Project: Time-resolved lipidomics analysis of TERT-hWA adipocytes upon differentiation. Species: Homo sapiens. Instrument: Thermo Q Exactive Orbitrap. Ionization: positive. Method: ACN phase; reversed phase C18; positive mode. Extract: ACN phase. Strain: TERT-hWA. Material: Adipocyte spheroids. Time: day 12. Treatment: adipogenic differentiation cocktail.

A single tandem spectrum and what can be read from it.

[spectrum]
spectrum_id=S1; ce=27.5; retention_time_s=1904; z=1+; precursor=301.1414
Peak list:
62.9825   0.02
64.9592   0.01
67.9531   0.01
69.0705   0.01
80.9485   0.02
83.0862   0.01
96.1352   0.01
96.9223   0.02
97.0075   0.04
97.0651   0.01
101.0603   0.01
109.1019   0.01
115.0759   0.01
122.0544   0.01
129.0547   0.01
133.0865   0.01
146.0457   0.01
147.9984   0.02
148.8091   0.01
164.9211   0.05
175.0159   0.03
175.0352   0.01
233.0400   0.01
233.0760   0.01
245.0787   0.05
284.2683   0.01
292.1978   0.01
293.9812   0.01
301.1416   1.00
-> Best ion formula, uncertain: C16H22NaO4+.
